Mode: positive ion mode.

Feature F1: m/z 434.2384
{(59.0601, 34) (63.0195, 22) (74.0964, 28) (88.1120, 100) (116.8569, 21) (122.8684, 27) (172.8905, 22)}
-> Fragments with one fitting formula: 88.1120 C5H14N+, 74.0964 C4H12N+, 59.0601 C2H7N2+. The spectrum may be mixed. RT 9.0 min. CE 30.

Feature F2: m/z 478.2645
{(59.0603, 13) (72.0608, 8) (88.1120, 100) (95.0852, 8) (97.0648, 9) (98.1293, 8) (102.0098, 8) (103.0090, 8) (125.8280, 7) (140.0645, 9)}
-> Fragments with one fitting formula: 97.0648 C6H9O+, 95.0852 C7H11+, 88.1120 C5H14N+, 59.0603 C2H7N2+. The spectrum may be mixed. RT 9.0 min. CE 30.

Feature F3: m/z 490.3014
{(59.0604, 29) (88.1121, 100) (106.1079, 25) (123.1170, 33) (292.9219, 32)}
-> Fragments with one fitting formula: 123.1170 C9H15+, 88.1121 C5H14N+, 59.0604 C2H7N2+. The spectrum may be mixed. RT 9.1 min. CE 30.

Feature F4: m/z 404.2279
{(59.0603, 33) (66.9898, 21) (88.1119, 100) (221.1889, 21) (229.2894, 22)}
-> Fragments with one fitting formula: 88.1119 C5H14N+, 59.0603 C2H7N2+. The spectrum may be mixed. RT 9.1 min. CE 30.

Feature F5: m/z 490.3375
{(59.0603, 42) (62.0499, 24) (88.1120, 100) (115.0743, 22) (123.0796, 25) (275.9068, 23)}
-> Fragments with one fitting formula: 88.1120 C5H14N+, 59.0603 C2H7N2+. The spectrum may be mixed. RT 9.1 min. CE 30.

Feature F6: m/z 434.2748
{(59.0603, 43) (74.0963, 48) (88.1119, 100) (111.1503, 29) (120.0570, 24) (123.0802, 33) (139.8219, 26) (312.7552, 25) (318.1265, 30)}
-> Fragments with one fitting formula: 123.0802 C8H11O+, 88.1119 C5H14N+, 74.0963 C4H12N+, 59.0603 C2H7N2+. The spectrum may be mixed. RT 9.1 min. CE 30.

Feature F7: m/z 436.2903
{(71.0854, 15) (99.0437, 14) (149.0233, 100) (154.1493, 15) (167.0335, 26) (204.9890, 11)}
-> Best ion formula, uncertain: C21H42NO8+. Another ion of the same compound would help confirm this. The spectrum may be mixed. RT 9.1 min. CE 30.
Annotated peaks: 71.0854 C5H11+; 99.0437 C5H7O2+; 149.0233 C8H5O3+; 167.0335 C8H7O4+

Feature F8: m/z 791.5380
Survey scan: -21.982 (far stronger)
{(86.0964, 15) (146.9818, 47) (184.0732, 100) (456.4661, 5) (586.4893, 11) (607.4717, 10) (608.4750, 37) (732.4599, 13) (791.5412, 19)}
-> Best ion formula, uncertain: C43H78NNaO8P+. What was isolated is the M+1 isotope of that ion. RT 9.1 min. CE 30.

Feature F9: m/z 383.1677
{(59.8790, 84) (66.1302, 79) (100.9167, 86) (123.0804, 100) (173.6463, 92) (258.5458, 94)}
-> Best ion formula, uncertain: C17H28NaO8+. Another ion of the same compound would help confirm this. The spectrum may be mixed. RT 9.2 min. CE 30.

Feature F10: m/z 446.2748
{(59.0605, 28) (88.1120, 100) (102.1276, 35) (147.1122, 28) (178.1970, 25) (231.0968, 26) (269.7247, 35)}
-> Fragments with one fitting formula: 147.1122 C6H15N2O2+, 102.1276 C6H16N+, 88.1120 C5H14N+, 59.0605 C2H7N2+. The spectrum may be mixed. RT 9.3 min. CE 30.

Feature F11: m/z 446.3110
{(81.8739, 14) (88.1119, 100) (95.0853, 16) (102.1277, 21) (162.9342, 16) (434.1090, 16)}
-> Tentative formulas, best first: C23H44NO7+ (score 0.54, explains 61%). Under C23H44NO7+: main product ions: 102.1277 C6H16N+, 95.0853 C7H11+, 88.1119 C5H14N+. The spectrum may be mixed. RT 9.3 min. CE 30.

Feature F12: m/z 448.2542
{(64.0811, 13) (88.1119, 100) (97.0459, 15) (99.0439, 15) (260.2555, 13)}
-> Fragments with one fitting formula: 99.0439 C5H7O2+, 88.1119 C5H14N+. The spectrum may be mixed. RT 9.3 min. CE 30.

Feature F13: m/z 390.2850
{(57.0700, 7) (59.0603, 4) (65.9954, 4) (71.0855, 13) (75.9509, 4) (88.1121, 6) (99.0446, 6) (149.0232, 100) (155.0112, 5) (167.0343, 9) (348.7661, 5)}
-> Best ion formula, uncertain: C20H40NO6+. Another ion of the same compound would help confirm this. The spectrum may be mixed. RT 9.3 min. CE 30.
Annotated peaks: 57.0700 C4H9+; 71.0855 C5H11+; 88.1121 C5H14N+; 99.0446 C5H7O2+; 149.0232 C8H5O3+; 167.0343 C8H7O4+

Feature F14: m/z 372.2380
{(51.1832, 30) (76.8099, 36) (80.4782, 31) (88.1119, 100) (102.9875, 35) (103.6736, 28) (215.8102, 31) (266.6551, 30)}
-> Best ion formula, uncertain: C19H34NO6+. Some main peaks are unassigned, so the spectrum may be mixed. The spectrum may be mixed. RT 9.4 min. CE 30.

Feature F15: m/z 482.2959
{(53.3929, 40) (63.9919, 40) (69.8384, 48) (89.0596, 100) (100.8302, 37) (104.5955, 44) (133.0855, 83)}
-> Composition C22H44NO10+; not identified further. This scan alone may not settle the call. Some main peaks are unassigned, so the spectrum may be mixed. The spectrum may be mixed. RT 9.4 min. CE 30.

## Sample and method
Organism: Caenorhabditis elegans
Mass spectrometer: Thermo Orbitrap ID-X Tribrid
Medium: NGM plates with OP50, 51 mM NaCl
Genotype: osm-8(dr170) mutant
Method: positive mode lipidomics, C18
Material: whole worms (day 1 adults)
Time: day 1 adult
Run details: sample source: C.Elegans tissue
Study: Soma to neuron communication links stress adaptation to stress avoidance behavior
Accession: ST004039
